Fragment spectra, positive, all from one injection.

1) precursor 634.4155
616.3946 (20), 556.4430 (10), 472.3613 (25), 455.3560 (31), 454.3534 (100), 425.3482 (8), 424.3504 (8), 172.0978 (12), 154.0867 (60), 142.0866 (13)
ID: Losses from the precursor: C6H10O5 to 472.3613, C6H12O6 to 454.3534. By mass alone: 154.0867 C8H12NO2+, 142.0866 C7H12NO2+. tR 5.9 min.

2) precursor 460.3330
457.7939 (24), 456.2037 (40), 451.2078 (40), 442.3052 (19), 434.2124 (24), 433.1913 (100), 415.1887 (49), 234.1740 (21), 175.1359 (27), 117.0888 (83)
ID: No annotation. tR 5.9 min.

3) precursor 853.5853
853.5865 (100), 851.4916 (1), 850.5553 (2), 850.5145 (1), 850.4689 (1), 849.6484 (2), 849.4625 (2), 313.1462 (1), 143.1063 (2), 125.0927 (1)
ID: Ion formula probably C42H86NaO15+. This ion alone may not settle the call. tR 5.9 min.

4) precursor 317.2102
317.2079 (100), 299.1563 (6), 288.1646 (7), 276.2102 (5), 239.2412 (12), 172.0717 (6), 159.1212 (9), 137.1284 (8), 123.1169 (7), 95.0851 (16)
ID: Ion formula probably C18H30NaO3+. This scan alone may not settle the call. tR 5.9 min.

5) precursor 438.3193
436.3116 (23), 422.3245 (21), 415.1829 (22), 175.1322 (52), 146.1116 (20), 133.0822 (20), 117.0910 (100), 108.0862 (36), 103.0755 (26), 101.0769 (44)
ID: Ion formula probably C25H44NO5+. This scan alone may not settle the call. tR 5.9 min.

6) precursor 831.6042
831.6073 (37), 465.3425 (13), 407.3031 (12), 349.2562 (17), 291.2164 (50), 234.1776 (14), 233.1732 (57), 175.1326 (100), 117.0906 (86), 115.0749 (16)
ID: [M+H]+ of C42H86O15, probably CC(O)COC(C)COC(C)COC(C)COC(C)COC(C)COC(C)COC(C)COC(C)COC(C)COC(C)COC(C)COC(C)COC(C)CO. Likely class: Organooxygen compounds. (p = 0.75). tR 5.9 min.
Ranked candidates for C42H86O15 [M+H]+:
  CC(O)COC(C)COC(C)COC(C)COC(C)COC(C)COC(C)COC(C)COC(C)COC(C)COC(C)COC(C)COC(C)COC(C)CO (0.75)
  none of these (0.25)

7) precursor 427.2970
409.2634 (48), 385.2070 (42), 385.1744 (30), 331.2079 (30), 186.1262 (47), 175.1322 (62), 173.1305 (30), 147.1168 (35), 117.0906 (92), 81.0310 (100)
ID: By mass alone: 147.1168 C11H15+. tR 5.9 min.

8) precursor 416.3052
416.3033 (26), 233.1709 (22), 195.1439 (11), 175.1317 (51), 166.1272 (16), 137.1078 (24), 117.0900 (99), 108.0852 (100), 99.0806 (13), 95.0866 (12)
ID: By mass alone: 137.1078 C8H13N2+, 99.0806 C6H11O+. tR 5.9 min.

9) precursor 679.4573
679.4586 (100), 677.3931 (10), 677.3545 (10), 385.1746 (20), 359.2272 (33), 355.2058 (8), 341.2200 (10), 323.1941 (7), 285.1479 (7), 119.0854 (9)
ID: By mass alone: 119.0854 C9H11+. tR 5.9 min.

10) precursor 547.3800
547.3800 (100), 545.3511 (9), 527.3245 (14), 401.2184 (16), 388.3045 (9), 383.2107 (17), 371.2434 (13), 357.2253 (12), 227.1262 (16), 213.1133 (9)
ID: Unassigned. tR 6.0 min.

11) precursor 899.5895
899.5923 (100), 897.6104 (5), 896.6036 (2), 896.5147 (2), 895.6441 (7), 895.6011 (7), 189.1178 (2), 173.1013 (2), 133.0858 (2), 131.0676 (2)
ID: Ion formula probably C43H88NaO17+. This ion alone may not settle the call. tR 6.0 min.

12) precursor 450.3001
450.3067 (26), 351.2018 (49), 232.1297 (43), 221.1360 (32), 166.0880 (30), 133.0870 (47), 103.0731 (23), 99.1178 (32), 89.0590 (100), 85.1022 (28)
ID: By mass alone: 89.0590 C4H9O2+. Possible markers: 89.0590 (polyethylene glycol unit). tR 6.0 min.

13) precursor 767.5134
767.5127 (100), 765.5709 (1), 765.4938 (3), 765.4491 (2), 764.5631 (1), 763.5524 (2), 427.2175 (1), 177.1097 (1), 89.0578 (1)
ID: Ion formula probably C37H76NaO14+. This ion alone may not settle the call. tR 6.0 min.

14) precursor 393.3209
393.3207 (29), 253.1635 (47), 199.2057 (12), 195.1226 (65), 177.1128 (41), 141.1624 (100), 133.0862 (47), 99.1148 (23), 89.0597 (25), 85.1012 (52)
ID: Ion C21H45O6+, likely [M+H]+ of C21H44O6; structure open. Likely class: Organooxygen compounds. (p = 0.95). tR 6.1 min.
Ranked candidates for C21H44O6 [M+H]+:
  CCCCCCCCCCOCC(C)OCCOCCOCCOCCO (in silico) (0.14)
  none of these (0.86)

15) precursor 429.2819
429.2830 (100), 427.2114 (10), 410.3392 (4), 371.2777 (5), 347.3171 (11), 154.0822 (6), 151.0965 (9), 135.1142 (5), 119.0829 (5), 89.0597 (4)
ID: By mass alone: 89.0597 C4H9O2+. Possible markers: 89.0597 (polyethylene glycol unit). tR 6.1 min.

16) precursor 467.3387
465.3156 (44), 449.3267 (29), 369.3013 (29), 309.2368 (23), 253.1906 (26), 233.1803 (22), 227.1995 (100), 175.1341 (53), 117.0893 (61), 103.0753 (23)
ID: Losses from the precursor: H2O to 449.3267. Ion formula probably C27H47O6+. This scan alone may not settle the call. tR 6.1 min.

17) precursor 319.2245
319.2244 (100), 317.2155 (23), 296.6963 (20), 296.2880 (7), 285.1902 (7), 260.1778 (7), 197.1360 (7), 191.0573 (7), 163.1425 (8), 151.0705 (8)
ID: Composition C18H32NaO3+; not identified further. This ion alone may not settle the call. tR 6.1 min.

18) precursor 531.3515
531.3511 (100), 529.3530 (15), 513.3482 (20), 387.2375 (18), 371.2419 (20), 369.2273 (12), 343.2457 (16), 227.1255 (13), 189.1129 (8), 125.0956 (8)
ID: Unknown. tR 6.1 min.

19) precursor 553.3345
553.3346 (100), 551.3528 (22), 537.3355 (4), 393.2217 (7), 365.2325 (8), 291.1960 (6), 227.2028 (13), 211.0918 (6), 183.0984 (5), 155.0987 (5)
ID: Ion formula probably C30H49O9+. This scan alone may not settle the call. tR 6.1 min.

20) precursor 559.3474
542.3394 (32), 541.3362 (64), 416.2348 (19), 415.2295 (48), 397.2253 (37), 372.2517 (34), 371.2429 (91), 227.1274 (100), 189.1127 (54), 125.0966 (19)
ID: Losses from the precursor: H2O to 541.3362. Assigned ions: 541.3362 C29H49O9+, 371.2429 C20H35O6+, 227.1274 C12H19O4+, 189.1127 C9H17O4+. Ion formula probably C29H51O10+. tR 6.1 min.

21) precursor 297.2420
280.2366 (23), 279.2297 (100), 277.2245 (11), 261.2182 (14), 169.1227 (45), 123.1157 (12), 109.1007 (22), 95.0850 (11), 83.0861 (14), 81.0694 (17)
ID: Composition C18H33O3+; not identified further. This scan alone may not settle the call. tR 6.1 min.

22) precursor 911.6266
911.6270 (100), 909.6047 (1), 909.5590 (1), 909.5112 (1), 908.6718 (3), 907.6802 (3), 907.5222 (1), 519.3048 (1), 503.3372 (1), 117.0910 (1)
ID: Composition C45H92NaO16+; not identified further. This ion alone may not settle the call. tR 6.2 min.

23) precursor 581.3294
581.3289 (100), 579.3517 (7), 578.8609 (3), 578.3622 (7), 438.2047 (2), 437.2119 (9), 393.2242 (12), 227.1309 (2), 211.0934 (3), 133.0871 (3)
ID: Composition C29H50NaO10+; not identified further. This scan alone may not settle the call. tR 6.2 min.

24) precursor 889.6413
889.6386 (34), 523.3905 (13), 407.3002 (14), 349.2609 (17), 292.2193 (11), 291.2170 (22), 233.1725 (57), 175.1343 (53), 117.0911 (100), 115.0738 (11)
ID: Ion formula probably C45H93O16+. This scan alone may not settle the call. tR 6.2 min.

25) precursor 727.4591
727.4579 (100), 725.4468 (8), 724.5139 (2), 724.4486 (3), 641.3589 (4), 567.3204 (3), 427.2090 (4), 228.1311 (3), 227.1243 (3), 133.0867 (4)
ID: Ion formula probably C39H67O12+. This scan alone may not settle the call. tR 6.2 min.

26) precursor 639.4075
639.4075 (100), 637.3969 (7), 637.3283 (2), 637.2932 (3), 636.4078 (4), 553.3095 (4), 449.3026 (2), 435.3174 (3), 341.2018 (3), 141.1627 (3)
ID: Ion formula probably C33H60NaO10+. This scan alone may not settle the call. tR 6.2 min.

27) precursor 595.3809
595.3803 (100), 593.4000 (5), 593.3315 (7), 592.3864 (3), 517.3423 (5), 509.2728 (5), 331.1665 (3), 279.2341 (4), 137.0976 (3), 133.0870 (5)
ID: Ion formula probably C33H55O9+. This scan alone may not settle the call. tR 6.2 min.

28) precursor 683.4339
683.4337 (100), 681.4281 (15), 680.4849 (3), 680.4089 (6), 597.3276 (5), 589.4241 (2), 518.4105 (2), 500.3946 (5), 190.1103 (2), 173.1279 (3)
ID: Ion formula probably C37H63O11+. This scan alone may not settle the call. tR 6.2 min.

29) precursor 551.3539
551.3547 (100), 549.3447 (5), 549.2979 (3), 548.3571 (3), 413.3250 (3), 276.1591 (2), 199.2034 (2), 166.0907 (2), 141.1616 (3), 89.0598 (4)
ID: Ion formula probably C29H52NaO8+. This ion alone may not settle the call. tR 6.2 min.

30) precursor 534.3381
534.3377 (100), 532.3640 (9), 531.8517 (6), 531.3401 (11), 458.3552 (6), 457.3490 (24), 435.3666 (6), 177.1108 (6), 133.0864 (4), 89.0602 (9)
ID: By mass alone: 133.0864 C6H13O3+, 89.0602 C4H9O2+. Possible markers: 133.0864 (polyethylene glycol unit), 89.0602 (polyethylene glycol unit). tR 6.2 min.

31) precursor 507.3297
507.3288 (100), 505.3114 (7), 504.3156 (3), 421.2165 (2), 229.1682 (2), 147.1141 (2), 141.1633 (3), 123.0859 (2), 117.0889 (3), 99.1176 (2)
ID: Ion formula probably C29H47O7+. This scan alone may not settle the call. tR 6.3 min.

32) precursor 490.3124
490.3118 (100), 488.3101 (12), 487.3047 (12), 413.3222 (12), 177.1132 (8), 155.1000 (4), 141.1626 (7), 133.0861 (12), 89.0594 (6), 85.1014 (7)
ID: By mass alone: 133.0861 C6H13O3+, 89.0594 C4H9O2+, 85.1014 C6H13+. Possible markers: 133.0861 (polyethylene glycol unit), 89.0594 (polyethylene glycol unit). tR 6.3 min.

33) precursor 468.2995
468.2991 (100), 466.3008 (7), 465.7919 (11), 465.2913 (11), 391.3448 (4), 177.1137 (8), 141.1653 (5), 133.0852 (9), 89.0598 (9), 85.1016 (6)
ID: By mass alone: 89.0598 C4H9O2+, 85.1016 C6H13+. Possible markers: 89.0598 (polyethylene glycol unit). tR 6.3 min.

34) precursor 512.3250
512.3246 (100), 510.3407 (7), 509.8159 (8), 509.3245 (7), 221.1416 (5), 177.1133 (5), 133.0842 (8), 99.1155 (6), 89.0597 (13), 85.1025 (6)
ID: By mass alone: 89.0597 C4H9O2+. Possible markers: 89.0597 (polyethylene glycol unit). tR 6.3 min.
